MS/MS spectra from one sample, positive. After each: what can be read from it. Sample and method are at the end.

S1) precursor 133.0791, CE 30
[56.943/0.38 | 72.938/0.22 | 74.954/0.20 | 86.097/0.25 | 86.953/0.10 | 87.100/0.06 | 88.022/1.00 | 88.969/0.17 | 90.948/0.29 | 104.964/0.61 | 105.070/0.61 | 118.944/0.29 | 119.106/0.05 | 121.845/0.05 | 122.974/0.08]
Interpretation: Best ion formula, uncertain: C5H13N2S+. Much of the strong signal is not assigned to this ion. Eluted at 6.7 min.

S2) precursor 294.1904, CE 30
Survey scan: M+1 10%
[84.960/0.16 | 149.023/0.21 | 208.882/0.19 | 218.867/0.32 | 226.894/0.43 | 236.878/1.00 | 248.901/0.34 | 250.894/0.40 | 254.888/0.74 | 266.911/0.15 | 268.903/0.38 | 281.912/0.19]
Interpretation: Likely inorganic or metal-containing ion. Confidence 0.80. Eluted at 6.7 min.

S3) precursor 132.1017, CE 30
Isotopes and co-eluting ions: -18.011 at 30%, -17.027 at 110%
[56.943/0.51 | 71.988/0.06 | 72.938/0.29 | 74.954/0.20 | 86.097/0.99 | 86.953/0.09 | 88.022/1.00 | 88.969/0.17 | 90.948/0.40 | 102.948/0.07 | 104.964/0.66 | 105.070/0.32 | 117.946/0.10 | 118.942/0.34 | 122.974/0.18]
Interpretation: The ion is C6H14NO2+. Much of the strong signal is not assigned to this ion. Eluted at 6.7 min.

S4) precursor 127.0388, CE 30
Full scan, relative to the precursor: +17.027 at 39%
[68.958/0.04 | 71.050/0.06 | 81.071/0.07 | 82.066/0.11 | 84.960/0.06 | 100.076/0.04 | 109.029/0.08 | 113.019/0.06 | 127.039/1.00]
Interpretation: Best ion formula, uncertain: C6H7O3+. Eluted at 6.7 min.

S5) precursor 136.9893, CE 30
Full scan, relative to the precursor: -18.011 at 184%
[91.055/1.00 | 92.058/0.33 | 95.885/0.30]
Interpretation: Reads as iron adduct ion (FeC2H9O3+). A better scan would help confirm this. Confidence 0.93. Eluted at 6.7 min.

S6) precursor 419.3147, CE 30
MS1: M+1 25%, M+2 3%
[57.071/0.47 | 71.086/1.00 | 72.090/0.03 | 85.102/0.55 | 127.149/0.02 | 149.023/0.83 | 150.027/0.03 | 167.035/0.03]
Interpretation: Small ions: 85.102 C6H13+, 71.086 C5H11+. Formula: undetermined. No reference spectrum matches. Eluted at 6.7 min.

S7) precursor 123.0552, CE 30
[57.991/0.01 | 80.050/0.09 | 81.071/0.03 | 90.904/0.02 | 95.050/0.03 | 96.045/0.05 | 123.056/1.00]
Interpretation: Likely Nicotinamide, NC(=O)c1cccnc1 or a close isomer (C6H6N2O, [M+H]+). Likely class: Pyridines and derivatives. Confidence 0.72. Eluted at 6.8 min.
Structure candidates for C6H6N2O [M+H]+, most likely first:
  Nicotinamide, NC(=O)c1cccnc1 0.44
  Isonicotinamide, NC(=O)c1ccncc1 0.05
  none of these 0.51
Peak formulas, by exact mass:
  80.050 C5H6N+ (HNCO lost)
  96.045 C5H6NO+ (HCN lost)
  123.056 C6H7N2O+ precursor

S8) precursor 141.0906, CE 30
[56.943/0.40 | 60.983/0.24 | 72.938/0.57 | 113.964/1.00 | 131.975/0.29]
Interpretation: Best ion formula, uncertain: C8H13O2+. Much of the strong signal is not assigned to this ion. Eluted at 6.7 min.

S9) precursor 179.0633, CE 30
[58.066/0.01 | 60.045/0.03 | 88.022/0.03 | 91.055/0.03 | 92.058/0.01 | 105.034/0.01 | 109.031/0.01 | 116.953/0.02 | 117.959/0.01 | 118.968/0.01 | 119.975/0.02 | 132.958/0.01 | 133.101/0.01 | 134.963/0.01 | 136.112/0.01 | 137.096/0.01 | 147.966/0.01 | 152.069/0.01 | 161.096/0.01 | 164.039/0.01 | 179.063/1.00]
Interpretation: Likely inorganic or metal-containing ion. A better scan would help confirm this. Confidence 0.78. Eluted at 6.7 min.

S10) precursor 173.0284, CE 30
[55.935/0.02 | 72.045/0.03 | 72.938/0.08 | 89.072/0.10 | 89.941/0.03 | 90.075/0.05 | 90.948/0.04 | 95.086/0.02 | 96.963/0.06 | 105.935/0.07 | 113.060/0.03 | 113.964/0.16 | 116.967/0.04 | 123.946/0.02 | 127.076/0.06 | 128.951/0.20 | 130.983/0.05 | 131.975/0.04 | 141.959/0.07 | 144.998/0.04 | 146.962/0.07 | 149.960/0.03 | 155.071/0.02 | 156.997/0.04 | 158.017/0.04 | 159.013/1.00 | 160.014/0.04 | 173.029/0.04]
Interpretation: Likely inorganic or metal-containing ion. Confidence 0.80. Eluted at 6.7 min.

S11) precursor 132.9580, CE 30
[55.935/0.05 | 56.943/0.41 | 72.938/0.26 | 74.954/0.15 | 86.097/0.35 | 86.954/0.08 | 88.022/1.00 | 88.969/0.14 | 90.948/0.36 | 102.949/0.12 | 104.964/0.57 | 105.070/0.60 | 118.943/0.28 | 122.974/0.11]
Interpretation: Likely inorganic or metal-containing ion. Confidence 0.80. The spectrum may be mixed. Eluted at 6.8 min.

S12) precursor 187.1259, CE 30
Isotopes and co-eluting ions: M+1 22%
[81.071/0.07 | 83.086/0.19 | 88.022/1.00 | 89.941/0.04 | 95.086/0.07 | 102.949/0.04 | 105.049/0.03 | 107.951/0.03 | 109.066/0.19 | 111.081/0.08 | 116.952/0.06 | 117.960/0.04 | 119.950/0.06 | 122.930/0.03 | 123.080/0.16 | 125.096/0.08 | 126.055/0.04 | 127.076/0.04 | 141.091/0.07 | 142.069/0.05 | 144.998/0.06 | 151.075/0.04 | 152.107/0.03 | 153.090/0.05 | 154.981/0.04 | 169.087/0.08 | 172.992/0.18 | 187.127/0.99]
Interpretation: Likely formula C9H18N2S ([M+H]+, ion C9H19N2S+). Confidence 0.73. Eluted at 6.8 min.
Structure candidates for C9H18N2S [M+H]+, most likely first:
  3-cyclohexyl-1,1-dimethylthiourea, CN(C)C(=S)NC1CCCCC1 0.45
  none of these 0.55
Peak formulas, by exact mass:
  81.071 C6H9+ (C3H10N2S lost)
  83.086 C6H11+ (C3H8N2S lost)
  88.022 C3H6NS+ (C6H13N lost)
  95.086 C7H11+ (C2H8N2S lost)
  142.069 C7H12NS+ (C2H7N lost)
  187.127 C9H19N2S+ precursor

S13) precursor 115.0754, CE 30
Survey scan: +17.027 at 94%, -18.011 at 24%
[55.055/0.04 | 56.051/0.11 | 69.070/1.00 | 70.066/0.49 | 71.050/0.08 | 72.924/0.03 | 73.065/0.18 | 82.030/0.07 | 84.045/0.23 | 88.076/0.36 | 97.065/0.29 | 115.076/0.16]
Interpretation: Losses from the precursor: H2O to 97.065, C2H2O to 73.065, CH2O2 to 69.070. Small ions: 97.065 C6H9O+, 84.045 C4H6NO+, 73.065 C4H9O+, 71.050 C4H7O+, 69.070 C5H9+. Possible markers: 84.045 (glutamate or glutamine fragment). Formula: undetermined. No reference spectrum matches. Eluted at 6.7 min.

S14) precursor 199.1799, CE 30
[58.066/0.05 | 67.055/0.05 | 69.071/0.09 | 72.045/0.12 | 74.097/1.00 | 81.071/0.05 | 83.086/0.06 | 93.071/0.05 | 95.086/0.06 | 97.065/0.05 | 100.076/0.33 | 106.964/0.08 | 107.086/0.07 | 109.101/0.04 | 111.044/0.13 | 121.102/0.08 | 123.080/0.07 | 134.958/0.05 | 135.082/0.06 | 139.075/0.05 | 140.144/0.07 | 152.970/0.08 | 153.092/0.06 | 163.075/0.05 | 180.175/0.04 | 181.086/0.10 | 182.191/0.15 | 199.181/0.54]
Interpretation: Likely formula C11H22N2O ([M+H]+, ion C11H23N2O+). Confidence 0.88. Eluted at 6.7 min.
Structure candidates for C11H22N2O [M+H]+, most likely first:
  3-cyclohexyl-1,1-diethylurea, CCN(CC)C(=O)NC1CCCCC1 0.42
  3-(cyclopentylmethyl)-1,1-diethylurea, CCN(CC)C(=O)NCC1CCCC1 0.06
  none of these 0.52
Peak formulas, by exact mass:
  58.066 C3H8N+ (C8H15NO lost)
  67.055 C5H7+ (C6H16N2O lost)
  69.071 C5H9+ (C6H14N2O lost)
  72.045 C3H6NO+ (C8H17N lost)
  74.097 C4H12N+ (C7H11NO lost)
  81.071 C6H9+ (C5H14N2O lost)
  83.086 C6H11+ (C5H12N2O lost)
  93.071 C7H9+ (C4H14N2O lost)
  95.086 C7H11+ (C4H12N2O lost)
  97.065 C6H9O+ (C5H14N2 lost)
  100.076 C5H10NO+ (C6H13N lost)
  107.086 C8H11+ (C3H12N2O lost)
  109.101 C8H13+ (C3H10N2O lost)
  121.102 C9H13+ (C2H10N2O lost)
  140.144 C9H18N+ (C2H5NO lost)
  199.181 C11H23N2O+ precursor

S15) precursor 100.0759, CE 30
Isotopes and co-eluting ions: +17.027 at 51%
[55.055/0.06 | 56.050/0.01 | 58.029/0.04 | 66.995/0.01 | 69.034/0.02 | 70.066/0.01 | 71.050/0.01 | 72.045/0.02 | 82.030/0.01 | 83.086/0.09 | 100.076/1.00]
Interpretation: Best ion formula, uncertain: C5H10NO+. Possibly formed in the source. Confidence 0.85. Eluted at 6.7 min.
Peak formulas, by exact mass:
  55.055 C4H7+ (CH3NO lost)
  56.050 C3H6N+ (C2H4O lost)
  58.029 C2H4NO+ (C3H6 lost)
  69.034 C4H5O+ (CH5N lost)
  70.066 C4H8N+ (CH2O lost)
  71.050 C4H7O+ (CH3N lost)
  72.045 C3H6NO+ (C2H4 lost)
  100.076 C5H10NO+ precursor

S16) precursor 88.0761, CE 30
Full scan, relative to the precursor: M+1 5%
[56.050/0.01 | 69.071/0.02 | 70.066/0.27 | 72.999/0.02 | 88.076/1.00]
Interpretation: The ion is C4H10NO+. Confidence 0.92. Eluted at 6.7 min.
Structure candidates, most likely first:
  Diethanolamine, OCCNCCO as [M+H-H2O]+ 0.28
  1,2-dimethylaziridin-2-ol, CN1CC1(C)O as [M+H]+ 0.05
  2-(1-Aziridinyl)ethanol, OCCN1CC1 as [M+H]+ 0.04
  none of these 0.63
Peak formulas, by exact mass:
  56.050 C3H6N+ (CH4O lost)
  70.066 C4H8N+ (H2O lost)
  88.076 C4H10NO+ precursor

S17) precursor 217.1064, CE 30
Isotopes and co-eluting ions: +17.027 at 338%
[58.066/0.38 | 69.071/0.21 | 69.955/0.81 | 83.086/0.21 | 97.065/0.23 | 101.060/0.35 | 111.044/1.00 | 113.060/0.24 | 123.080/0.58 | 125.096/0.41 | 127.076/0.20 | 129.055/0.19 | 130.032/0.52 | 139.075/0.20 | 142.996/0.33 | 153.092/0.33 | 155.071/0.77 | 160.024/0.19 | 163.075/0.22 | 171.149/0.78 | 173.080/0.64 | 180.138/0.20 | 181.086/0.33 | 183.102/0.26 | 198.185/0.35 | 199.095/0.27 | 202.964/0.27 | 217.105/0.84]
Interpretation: Losses from the precursor: 2 H2O to 181.086, 3 H2O to 163.075, CH2O2 + H2O to 153.092. Small ions: 155.071 C8H11O3+, 153.092 C9H13O2+, 129.055 C6H9O3+, 127.076 C7H11O2+, 125.096 C8H13O+, 113.060 C6H9O2+, 111.044 C6H7O2+, 101.060 C5H9O2+, 97.065 C6H9O+, 83.086 C6H11+, 69.071 C5H9+. Formula: undetermined. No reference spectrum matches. Eluted at 6.7 min.

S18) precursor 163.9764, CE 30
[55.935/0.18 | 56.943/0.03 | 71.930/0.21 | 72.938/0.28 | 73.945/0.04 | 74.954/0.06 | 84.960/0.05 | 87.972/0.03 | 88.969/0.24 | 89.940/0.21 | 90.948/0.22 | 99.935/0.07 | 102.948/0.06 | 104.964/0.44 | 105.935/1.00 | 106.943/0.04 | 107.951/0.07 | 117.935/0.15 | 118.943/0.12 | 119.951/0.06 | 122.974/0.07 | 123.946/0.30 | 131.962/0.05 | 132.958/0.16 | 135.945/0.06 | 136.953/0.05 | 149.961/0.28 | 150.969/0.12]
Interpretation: Likely inorganic or metal-containing ion. Confidence 0.80. Eluted at 6.8 min.

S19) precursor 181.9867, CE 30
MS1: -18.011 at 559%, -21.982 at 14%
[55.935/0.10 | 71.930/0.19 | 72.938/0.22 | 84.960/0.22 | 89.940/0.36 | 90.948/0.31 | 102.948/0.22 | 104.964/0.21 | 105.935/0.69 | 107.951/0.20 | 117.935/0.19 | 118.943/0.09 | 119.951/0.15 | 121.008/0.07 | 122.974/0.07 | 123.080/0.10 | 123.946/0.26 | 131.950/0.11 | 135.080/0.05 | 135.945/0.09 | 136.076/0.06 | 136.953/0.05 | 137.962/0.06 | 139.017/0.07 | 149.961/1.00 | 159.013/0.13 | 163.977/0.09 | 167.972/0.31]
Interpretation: Likely inorganic or metal-containing ion. Confidence 0.80. Eluted at 6.7 min.

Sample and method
Sample origin: Homo sapiens
Instrument: Agilent 6545 QTOF
Material: breast cancer cells
Strain: MDA-MB-231
Genotype: KDM2B knockdown (shKDM2B)
Extract: 80% methanol
Run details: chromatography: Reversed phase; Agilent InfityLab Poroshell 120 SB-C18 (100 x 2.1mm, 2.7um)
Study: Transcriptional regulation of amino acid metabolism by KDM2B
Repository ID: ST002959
